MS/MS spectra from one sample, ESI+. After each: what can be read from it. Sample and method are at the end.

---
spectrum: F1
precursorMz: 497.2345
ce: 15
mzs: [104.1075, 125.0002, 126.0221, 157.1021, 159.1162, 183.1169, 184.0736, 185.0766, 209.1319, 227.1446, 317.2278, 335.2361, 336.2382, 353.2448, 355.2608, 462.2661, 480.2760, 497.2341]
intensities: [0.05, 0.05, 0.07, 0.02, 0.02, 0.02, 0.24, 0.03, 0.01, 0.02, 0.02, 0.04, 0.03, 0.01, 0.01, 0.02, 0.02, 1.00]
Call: Low-mass fragments fit 157.1021 C12H13+, 104.1075 C5H14NO+. Possible markers: 104.1075 (choline). Elutes at 2.2 min.

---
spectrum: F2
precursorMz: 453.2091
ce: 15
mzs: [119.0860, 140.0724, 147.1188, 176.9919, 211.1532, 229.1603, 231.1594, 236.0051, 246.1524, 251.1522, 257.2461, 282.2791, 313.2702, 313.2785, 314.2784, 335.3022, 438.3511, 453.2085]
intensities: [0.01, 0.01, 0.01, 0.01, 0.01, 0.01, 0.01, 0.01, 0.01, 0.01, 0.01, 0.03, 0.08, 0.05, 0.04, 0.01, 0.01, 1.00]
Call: Low-mass fragments fit 119.0860 C9H11+. Elutes at 2.0 min.

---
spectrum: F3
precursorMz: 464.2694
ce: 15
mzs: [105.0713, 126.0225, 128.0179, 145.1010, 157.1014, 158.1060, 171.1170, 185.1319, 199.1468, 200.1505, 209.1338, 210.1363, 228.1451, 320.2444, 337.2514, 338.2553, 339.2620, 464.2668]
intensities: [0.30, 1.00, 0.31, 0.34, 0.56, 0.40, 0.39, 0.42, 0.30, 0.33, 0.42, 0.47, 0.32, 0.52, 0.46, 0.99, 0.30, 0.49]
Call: Ion formula probably C28H38N3OS+. A better scan would help confirm this. Elutes at 2.9 min.

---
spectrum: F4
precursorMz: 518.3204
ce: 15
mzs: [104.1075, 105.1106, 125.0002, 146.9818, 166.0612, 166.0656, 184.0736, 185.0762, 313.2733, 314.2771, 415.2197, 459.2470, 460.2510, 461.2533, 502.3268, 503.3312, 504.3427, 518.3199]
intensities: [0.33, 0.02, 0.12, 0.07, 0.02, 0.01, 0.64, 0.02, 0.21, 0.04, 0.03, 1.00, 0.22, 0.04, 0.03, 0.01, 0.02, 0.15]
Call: Ion formula C24H50NNaO7P+; adduct and structure open. Estimated probability 1.00. Elutes at 4.0 min.
Fragment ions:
  518.3199 C24H50NNaO7P+ precursor
  313.2733 C19H37O3+
  146.9818 C2H5NaO4P+
  104.1075 C5H14NO+

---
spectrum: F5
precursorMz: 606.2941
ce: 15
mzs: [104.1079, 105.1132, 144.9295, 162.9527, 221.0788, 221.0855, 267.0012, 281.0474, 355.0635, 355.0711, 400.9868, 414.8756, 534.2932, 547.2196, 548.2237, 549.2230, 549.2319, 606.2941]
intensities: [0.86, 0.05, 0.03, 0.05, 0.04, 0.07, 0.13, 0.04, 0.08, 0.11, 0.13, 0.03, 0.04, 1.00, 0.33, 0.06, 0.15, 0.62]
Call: Ion formula C30H50KNO7P+; adduct and structure open. Another ion of the same compound would help confirm this. Elutes at 3.2 min.

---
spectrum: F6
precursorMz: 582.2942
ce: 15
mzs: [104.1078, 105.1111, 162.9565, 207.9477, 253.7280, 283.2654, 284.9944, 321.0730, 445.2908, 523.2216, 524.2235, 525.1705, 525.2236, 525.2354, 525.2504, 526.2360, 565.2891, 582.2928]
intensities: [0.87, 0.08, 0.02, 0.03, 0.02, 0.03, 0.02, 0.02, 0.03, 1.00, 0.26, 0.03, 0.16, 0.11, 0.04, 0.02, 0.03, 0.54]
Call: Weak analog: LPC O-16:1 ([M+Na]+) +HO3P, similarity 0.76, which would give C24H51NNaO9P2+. Low-mass fragments fit 104.1078 C5H14NO+. Possible markers: 104.1078 (choline). Elutes at 4.0 min.

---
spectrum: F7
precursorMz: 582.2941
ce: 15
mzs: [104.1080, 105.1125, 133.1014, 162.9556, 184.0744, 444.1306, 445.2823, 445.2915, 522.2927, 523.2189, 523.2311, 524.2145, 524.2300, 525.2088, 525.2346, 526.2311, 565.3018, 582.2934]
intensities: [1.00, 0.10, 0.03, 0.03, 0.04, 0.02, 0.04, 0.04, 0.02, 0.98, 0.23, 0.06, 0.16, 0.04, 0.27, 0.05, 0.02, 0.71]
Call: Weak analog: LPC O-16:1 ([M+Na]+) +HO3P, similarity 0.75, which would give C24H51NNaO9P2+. Low-mass fragments fit 104.1080 C5H14NO+. Possible markers: 104.1080 (choline). Elutes at 3.3 min.

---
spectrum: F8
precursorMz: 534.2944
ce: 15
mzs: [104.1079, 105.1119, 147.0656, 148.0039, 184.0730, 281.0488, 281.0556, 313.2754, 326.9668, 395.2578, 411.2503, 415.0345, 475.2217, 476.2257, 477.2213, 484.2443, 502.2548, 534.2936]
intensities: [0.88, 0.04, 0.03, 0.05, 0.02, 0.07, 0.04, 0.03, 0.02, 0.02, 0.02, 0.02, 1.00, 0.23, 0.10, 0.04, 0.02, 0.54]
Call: Tentative formulas, best first: C22H50NO9P2+ (score 0.24, explains 68%). Low-mass fragments fit 104.1079 C5H14NO+. Possible markers: 104.1079 (choline). Elutes at 3.6 min.

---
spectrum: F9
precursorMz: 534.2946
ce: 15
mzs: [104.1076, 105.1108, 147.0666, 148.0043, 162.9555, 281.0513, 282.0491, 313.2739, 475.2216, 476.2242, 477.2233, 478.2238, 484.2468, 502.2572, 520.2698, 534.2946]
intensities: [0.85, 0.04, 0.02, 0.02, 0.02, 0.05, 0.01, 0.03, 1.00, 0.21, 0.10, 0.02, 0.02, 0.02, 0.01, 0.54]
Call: Likely the lipid LPC 16:0 (C24H50NO7P, [M+K]+). Estimated probability 0.83. Elutes at 4.1 min.
Fragment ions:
  534.2946 C24H50KNO7P+ precursor
  475.2216 C21H41KO7P+ (loss of C3H9N)
  104.1076 C5H14NO+

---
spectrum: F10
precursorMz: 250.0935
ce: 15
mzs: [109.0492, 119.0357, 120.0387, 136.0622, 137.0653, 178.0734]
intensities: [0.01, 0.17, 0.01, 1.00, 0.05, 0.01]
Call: Ion formula C10H12N5O3+; adduct and structure open. A better scan would help confirm this. Estimated probability 0.98. Elutes at 2.4 min.
Possible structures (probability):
  Adenosine, Nc1ncnc2c1ncn2C1OC(CO)C(O)C1O as [M+H-H2O]+ 0.30
  Nc1ncnc2c1ncn2C1OC(CO)=CC1O as [M+H]+ 0.06
  5-(6-aminopurin-9-yl)-3-hydroxyoxolane-2-carbaldehyde, Nc1ncnc2c1ncn2C1CC(O)C(C=O)O1 as [M+H]+ 0.04
  none of these 0.60
Fragment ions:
  136.0622 C5H6N5+
  119.0357 C5H3N4+

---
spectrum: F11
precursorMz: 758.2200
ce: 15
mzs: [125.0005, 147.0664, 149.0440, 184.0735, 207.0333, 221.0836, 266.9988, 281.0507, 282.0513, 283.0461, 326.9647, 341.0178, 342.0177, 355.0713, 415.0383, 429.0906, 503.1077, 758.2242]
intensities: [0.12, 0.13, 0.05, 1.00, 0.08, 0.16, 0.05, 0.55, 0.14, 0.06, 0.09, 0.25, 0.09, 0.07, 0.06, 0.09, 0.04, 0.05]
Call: Reads as siloxane background ion. A better scan would help confirm this. Estimated probability 0.93. The spectrum may be mixed. Elutes at 3.6 min.

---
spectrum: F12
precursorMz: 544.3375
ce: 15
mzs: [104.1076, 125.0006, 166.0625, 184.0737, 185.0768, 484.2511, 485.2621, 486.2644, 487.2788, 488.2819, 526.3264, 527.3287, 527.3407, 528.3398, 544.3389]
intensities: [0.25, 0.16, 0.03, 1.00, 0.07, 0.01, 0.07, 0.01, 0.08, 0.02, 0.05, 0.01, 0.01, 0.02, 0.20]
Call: Ion formula probably C26H52NNaO7P+. Another ion of the same compound would help confirm this. Estimated probability 0.89. Elutes at 3.5 min.
Fragment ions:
  544.3389 C26H52NNaO7P+ precursor
  526.3264 C26H50NNaO6P+ (loss of H2O)
  487.2788 C23H45NaO7P+ (loss of C3H7N)
  104.1076 C5H14NO+

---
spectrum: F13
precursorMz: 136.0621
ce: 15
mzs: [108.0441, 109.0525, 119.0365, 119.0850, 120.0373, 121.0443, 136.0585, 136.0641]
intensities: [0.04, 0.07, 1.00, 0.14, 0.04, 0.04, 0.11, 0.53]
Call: Ion formula C5H6N5+; adduct and structure open. A better scan would help confirm this. Estimated probability 0.96. Elutes at 2.4 min.
Fragment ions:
  119.0365 C5H3N4+ (loss of NH3)

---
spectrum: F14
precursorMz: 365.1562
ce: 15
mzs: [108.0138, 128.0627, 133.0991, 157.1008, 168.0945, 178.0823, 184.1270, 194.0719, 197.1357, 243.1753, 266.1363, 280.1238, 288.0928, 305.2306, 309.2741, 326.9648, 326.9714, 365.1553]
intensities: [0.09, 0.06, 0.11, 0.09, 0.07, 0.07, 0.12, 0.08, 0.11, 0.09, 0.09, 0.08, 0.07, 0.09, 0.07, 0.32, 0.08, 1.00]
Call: Not annotated. Elutes at 3.0 min.

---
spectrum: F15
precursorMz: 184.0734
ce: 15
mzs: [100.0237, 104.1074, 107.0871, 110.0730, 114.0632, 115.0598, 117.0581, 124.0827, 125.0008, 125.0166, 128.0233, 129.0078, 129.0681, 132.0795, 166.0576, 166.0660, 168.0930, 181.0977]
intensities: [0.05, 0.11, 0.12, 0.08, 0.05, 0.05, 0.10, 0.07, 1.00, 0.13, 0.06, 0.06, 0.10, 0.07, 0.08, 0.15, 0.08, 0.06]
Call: Ion formula C5H15NO4P+; adduct and structure open. A better scan would help confirm this. Estimated probability 0.98. Elutes at 2.0 min.
Fragment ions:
  125.0008 C2H6O4P+ (loss of C3H9N)
  104.1074 C5H14NO+ (loss of HPO3)

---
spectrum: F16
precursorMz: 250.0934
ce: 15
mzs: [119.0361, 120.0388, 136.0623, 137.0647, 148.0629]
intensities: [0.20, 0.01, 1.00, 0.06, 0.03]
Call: Tentative formulas, best first: C10H12N5O3+ (score 0.64, explains 82%). If right, neutral C10H11N5O3, [M+H]+. If C10H12N5O3+: peaks explained: 136.0623 C5H6N5+, 119.0361 C5H3N4+. Elutes at 2.0 min.

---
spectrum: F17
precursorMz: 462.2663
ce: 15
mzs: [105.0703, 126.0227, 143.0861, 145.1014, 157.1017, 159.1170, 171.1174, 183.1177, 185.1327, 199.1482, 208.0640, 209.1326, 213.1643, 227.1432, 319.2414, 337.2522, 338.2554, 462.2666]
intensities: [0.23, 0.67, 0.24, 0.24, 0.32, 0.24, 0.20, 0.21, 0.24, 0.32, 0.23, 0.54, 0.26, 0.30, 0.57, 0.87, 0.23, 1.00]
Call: Ion formula probably C26H40NO4S+. Estimated probability 0.64. Elutes at 3.1 min.
Fragment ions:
  462.2666 C26H40NO4S+ precursor
  337.2522 C24H33O+
  227.1432 C16H19O+
  213.1643 C16H21+
  209.1326 C16H17+
  208.0640 C7H14NO4S+
  199.1482 C15H19+
  185.1327 C14H17+
  183.1177 C14H15+
  171.1174 C13H15+
  159.1170 C12H15+
  157.1017 C12H13+
  145.1014 C11H13+
  143.0861 C11H11+
  126.0227 C2H8NO3S+
  105.0703 C8H9+

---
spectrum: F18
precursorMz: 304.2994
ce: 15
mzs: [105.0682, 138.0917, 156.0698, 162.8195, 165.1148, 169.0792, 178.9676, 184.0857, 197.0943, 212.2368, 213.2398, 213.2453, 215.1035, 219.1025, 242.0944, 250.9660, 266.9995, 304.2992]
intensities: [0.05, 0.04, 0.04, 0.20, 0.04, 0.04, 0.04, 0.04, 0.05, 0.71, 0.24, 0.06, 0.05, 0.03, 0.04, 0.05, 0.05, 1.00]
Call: Ion formula C21H38N+; adduct and structure open. Elutes at 2.4 min.

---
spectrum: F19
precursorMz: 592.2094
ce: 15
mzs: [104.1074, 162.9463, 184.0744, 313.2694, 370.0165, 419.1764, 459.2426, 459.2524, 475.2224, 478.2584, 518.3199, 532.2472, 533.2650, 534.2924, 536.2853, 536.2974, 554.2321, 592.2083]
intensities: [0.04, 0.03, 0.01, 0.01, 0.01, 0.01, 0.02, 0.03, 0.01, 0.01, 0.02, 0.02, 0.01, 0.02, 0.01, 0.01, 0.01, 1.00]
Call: Low-mass fragments fit 104.1074 C5H14NO+. Possible markers: 104.1074 (choline). Elutes at 3.7 min.

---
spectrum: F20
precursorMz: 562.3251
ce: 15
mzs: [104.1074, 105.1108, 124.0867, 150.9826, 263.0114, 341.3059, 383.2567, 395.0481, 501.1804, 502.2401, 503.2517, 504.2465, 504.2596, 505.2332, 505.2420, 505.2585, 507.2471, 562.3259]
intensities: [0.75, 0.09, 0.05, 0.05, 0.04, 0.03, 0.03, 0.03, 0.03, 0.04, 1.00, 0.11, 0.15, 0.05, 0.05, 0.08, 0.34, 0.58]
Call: Ion formula probably C26H54KNO7P+. A better scan would help confirm this. Elutes at 4.1 min.

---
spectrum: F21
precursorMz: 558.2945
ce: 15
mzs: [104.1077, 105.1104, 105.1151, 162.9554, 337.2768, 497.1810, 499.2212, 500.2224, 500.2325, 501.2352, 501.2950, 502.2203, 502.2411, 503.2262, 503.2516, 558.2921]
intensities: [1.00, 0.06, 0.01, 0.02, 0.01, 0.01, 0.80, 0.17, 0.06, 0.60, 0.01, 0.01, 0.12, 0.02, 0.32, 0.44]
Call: Ion formula probably C26H50KNO7P+. Another ion of the same compound would help confirm this. Elutes at 4.1 min.

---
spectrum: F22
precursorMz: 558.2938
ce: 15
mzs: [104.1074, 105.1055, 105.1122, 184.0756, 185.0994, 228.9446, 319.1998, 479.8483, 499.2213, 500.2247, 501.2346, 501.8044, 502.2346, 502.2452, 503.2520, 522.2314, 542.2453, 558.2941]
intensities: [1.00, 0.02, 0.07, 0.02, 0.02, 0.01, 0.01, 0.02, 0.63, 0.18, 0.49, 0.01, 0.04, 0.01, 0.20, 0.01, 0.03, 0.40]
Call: Likely the lipid LPC 18:2 (C26H50NO7P, [M+K]+). Another ion of the same compound would help confirm this. Estimated probability 0.80. Elutes at 3.5 min.
Fragment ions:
  558.2941 C26H50KNO7P+ precursor
  502.2346 C22H42KNO7P+ (loss of C4H8)
  499.2213 C23H41KO7P+ (loss of C3H9N)
  104.1074 C5H14NO+

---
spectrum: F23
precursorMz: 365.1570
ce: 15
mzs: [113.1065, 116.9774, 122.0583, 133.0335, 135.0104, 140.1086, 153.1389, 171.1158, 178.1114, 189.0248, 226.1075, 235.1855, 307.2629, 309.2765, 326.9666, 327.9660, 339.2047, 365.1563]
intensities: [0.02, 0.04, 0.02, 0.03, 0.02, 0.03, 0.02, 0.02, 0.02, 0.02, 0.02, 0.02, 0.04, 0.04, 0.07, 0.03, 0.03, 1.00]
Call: Low-mass fragments fit 153.1389 C9H17N2+. Elutes at 2.3 min.

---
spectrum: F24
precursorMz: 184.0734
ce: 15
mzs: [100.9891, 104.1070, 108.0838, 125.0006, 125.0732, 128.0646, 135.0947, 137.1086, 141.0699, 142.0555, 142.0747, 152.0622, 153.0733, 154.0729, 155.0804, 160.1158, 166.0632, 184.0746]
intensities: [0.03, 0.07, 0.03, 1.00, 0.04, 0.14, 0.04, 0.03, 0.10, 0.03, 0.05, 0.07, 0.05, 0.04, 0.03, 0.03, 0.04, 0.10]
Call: Ion formula probably C5H15NO4P+. Class: Organonitrogen compounds. Possibly formed in the source. Estimated probability 0.62. Elutes at 3.6 min.
Fragment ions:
  184.0746 C5H15NO4P+ precursor
  125.0006 C2H6O4P+ (loss of C3H9N)
  104.1070 C5H14NO+ (loss of HPO3)

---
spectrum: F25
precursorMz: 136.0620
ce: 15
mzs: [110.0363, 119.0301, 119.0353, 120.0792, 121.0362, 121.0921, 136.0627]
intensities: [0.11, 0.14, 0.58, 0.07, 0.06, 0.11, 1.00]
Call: Ion formula probably C5H6N5+. Estimated probability 0.51. Elutes at 3.9 min.
Fragment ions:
  136.0627 C5H6N5+ precursor
  119.0353 C5H3N4+ (loss of NH3)

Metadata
Instrument: Waters SYNAPT G2-S
